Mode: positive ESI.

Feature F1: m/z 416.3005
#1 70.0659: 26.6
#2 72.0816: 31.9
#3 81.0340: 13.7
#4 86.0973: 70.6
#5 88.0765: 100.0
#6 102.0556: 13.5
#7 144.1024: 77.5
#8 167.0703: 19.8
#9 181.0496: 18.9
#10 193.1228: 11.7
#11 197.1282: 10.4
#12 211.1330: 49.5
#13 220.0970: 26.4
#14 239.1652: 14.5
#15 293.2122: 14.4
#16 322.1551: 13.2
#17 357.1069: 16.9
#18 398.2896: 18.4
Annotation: C22H42NO6+; most likely C22H41NO6 as [M+H]+. No structure assigned. Elutes at 9.7 min.
Fragment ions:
70.0659 C4H8N+
72.0816 C4H10N+
81.0340 C5H5O+
86.0973 C5H12N+
88.0765 C4H10NO+
102.0556 C4H8NO2+
144.1024 C7H14NO2+
167.0703 C9H11O3+
181.0496 C9H9O4+
193.1228 C12H17O2+
211.1330 C12H19O3+
220.0970 C12H14NO3+
239.1652 C14H23O3+

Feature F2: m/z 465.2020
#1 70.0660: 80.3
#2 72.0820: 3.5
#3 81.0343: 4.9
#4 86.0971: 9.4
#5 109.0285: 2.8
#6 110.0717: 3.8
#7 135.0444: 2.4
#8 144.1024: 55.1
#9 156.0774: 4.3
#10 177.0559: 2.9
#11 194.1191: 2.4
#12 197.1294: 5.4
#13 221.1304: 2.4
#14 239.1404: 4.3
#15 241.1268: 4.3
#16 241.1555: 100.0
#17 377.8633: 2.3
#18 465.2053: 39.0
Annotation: By mass alone: 144.1024 C7H14NO2+, 86.0971 C5H12N+, 70.0660 C4H8N+. Possible markers: 70.0660 (proline immonium). No formula scored well. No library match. Elutes at 9.7 min.

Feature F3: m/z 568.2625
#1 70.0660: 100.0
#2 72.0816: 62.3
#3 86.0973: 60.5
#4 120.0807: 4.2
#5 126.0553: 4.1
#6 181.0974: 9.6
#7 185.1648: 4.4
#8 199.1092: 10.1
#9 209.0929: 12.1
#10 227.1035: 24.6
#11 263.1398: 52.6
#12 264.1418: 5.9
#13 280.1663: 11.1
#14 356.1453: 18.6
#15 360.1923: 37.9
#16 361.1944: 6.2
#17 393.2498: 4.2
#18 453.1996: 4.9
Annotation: By mass alone: 86.0973 C5H12N+, 72.0816 C4H10N+, 70.0660 C4H8N+. Possible markers: 86.0973 (leucine or isoleucine immonium), 70.0660 (proline immonium). No formula scored well. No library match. Elutes at 9.7 min.

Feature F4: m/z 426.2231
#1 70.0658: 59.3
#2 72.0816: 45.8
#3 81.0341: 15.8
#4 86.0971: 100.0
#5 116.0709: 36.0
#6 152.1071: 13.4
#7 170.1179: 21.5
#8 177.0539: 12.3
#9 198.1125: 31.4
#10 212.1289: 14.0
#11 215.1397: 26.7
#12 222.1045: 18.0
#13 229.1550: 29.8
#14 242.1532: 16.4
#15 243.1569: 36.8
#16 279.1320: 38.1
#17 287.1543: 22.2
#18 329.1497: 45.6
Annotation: By mass alone: 116.0709 C5H10NO2+, 86.0971 C5H12N+, 81.0341 C5H5O+, 72.0816 C4H10N+, 70.0658 C4H8N+. Possible markers: 86.0971 (leucine or isoleucine immonium), 70.0658 (proline immonium). No formula scored well. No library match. Elutes at 9.6 min.

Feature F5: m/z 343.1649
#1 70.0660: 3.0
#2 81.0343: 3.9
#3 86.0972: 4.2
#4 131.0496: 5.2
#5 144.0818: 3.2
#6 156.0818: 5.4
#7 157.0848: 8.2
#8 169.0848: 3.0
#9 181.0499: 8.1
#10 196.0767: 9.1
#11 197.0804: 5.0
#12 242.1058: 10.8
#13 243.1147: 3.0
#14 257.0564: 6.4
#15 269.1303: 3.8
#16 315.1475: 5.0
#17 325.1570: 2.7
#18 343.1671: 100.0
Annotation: C19H23N2O4+; most likely C19H22N2O4 as [M+H]+. No structure assigned. Elutes at 9.7 min.
Fragment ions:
70.0660 C4H8N+
81.0343 C5H5O+
86.0972 C5H12N+
131.0496 C9H7O+
144.0818 C10H10N+
156.0818 C11H10N+
181.0499 C9H9O4+
196.0767 C13H10NO+
242.1058 C14H14N2O2+•
243.1147 C14H15N2O2+
257.0564 C13H9N2O4+ (C6H14 lost)
269.1303 C16H17N2O2+ (C3H6O2 lost)
315.1475 C18H21NO4+•
325.1570 C19H21N2O3+ (H2O lost)
343.1671 C19H23N2O4+ precursor

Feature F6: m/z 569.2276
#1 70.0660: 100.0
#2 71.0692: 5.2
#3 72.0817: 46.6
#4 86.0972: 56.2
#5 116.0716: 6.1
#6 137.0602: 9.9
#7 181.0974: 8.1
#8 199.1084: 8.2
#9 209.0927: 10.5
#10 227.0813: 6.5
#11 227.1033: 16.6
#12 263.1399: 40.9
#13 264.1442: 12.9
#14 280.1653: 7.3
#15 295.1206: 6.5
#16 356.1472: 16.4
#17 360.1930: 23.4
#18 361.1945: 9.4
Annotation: By mass alone: 116.0716 C5H10NO2+, 86.0972 C5H12N+, 70.0660 C4H8N+. Possible markers: 86.0972 (leucine or isoleucine immonium), 70.0660 (proline immonium). No formula scored well. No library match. Elutes at 9.7 min.

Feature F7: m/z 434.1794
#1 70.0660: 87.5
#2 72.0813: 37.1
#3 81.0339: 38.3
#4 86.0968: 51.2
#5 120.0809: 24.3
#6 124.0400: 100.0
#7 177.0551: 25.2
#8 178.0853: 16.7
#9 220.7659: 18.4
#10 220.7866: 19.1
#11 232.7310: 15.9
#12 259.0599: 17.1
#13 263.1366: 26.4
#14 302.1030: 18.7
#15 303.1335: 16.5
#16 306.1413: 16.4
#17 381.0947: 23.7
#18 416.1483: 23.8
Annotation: By mass alone: 124.0400 C6H6NO2+, 120.0809 C8H10N+, 86.0968 C5H12N+, 81.0339 C5H5O+, 72.0813 C4H10N+, 70.0660 C4H8N+. Possible markers: 120.0809 (phenylalanine immonium), 86.0968 (leucine or isoleucine immonium), 70.0660 (proline immonium). No formula scored well. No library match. Elutes at 9.7 min.

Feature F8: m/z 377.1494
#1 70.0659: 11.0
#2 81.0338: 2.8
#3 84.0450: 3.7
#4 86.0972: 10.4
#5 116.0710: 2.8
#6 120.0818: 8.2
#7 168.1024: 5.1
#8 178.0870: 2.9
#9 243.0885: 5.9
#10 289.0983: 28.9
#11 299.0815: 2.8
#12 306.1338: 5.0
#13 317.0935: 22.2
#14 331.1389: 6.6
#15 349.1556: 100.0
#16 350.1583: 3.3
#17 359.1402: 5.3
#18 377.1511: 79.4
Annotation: Mass differences fit CO to 349.1556. Formula candidates: C22H21N2O4+, score 0.89. If right, neutral C22H20N2O4, [M+H]+. Under C22H21N2O4+: assigned ions: 359.1402 C22H19N2O3+, 349.1556 C21H21N2O3+, 317.0935 C19H13N2O3+, 289.0983 C18H13N2O2+, 168.1024 C9H14NO2+, 120.0818 C8H10N+, 86.0972 C5H12N+, 70.0659 C4H8N+. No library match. Elutes at 9.6 min.

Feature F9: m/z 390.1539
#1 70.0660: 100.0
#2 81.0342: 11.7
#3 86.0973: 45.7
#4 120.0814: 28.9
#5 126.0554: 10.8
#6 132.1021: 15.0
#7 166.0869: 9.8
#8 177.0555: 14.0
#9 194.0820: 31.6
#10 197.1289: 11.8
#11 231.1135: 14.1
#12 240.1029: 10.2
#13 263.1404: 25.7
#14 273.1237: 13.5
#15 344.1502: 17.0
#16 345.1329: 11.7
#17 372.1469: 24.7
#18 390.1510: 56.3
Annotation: Mass differences fit CH2O2 to 344.1502. By mass alone: 132.1021 C6H14NO2+, 126.0554 C6H8NO2+, 120.0814 C8H10N+, 86.0973 C5H12N+, 81.0342 C5H5O+, 70.0660 C4H8N+. Possible markers: 120.0814 (phenylalanine immonium), 86.0973 (leucine or isoleucine immonium), 70.0660 (proline immonium). No formula scored well. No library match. Elutes at 9.7 min.

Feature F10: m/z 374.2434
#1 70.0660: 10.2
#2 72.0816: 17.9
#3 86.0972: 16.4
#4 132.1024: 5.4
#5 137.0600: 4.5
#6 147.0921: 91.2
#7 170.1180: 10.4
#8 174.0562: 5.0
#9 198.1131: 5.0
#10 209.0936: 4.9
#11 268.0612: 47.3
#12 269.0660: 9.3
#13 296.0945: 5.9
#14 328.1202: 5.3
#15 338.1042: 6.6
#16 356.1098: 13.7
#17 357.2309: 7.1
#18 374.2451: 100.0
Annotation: Ion formula probably C21H32N3O3+. This spectrum alone may not be enough to confirm it. Elutes at 9.7 min.
Fragment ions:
70.0660 C4H8N+
72.0816 C4H10N+
86.0972 C5H12N+
132.1024 C6H14NO2+
137.0600 C8H9O2+
147.0921 C9H11N2+
170.1180 C9H16NO2+
174.0562 C10H8NO2+
198.1131 C10H16NO3+
209.0936 C10H13N2O3+
374.2451 C21H32N3O3+ precursor
Possible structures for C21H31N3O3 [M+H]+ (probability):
CC(C)(C)c1cc(CNC(Cc2cnc[nH]2)C(=O)O)cc(C(C)(C)C)c1O (in silico) 0.11
not listed 0.89

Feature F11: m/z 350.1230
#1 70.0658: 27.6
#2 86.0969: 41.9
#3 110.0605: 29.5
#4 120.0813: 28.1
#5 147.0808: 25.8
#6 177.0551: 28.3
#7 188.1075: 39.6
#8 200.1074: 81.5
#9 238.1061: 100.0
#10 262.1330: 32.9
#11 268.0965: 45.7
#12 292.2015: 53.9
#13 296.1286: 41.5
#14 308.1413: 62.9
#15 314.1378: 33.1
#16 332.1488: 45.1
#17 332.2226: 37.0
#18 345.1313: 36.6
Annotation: Ion formula probably C17H20NO7+. Elutes at 9.7 min.

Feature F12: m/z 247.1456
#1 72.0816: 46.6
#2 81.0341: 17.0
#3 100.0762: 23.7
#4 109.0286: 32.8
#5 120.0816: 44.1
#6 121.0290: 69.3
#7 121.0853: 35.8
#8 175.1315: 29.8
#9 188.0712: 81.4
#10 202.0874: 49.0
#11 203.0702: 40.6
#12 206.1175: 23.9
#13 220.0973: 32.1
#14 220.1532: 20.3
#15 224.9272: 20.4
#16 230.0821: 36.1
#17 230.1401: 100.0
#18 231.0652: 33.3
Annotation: By mass alone: 120.0816 C8H10N+, 109.0286 C6H5O2+, 100.0762 C5H10NO+, 81.0341 C5H5O+, 72.0816 C4H10N+. Possible markers: 120.0816 (phenylalanine immonium). No formula scored well. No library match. Elutes at 9.7 min.

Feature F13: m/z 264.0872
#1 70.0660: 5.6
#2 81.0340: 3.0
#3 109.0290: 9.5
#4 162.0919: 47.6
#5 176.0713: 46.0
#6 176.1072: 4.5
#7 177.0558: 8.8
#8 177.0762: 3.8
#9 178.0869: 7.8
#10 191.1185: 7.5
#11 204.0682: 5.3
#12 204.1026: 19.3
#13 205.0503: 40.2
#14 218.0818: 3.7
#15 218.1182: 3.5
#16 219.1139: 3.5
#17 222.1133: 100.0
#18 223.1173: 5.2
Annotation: By mass alone: 109.0290 C6H5O2+, 70.0660 C4H8N+. No formula scored well. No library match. Elutes at 9.7 min.

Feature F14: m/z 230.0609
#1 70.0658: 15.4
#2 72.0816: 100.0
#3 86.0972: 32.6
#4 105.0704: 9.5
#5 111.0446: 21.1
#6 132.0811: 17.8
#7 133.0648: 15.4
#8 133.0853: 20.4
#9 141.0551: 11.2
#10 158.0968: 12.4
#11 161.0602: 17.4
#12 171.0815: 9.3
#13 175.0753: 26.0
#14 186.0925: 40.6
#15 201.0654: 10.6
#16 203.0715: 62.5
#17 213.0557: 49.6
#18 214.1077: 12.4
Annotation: By mass alone: 141.0551 C7H9O3+, 111.0446 C6H7O2+, 72.0816 C4H10N+, 70.0658 C4H8N+. Possible markers: 70.0658 (proline immonium). No formula scored well. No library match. Elutes at 9.6 min.

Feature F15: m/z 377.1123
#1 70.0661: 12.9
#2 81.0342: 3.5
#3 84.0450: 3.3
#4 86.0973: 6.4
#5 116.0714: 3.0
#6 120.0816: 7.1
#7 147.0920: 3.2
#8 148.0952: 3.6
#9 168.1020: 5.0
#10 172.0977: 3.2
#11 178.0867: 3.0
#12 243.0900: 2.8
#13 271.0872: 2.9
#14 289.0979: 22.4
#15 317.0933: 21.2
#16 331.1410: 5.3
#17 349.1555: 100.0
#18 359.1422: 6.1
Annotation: Ion formula probably C21H17N2O5+. A better scan would help confirm this. Elutes at 9.7 min.

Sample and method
Source given for the study: cereal vinegar sediment (food)
Acquired on: Q Exactive HF-X
Preparation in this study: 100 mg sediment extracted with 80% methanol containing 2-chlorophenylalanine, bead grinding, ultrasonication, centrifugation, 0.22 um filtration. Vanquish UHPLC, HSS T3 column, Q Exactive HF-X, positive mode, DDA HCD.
Extract: 80% methanol
Method: positive mode, HSS T3, Q Exactive HF-X
Material: cereal vinegar sediment
Study: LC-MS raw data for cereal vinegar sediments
Keywords: cereal vinegar sediment, LC-MS
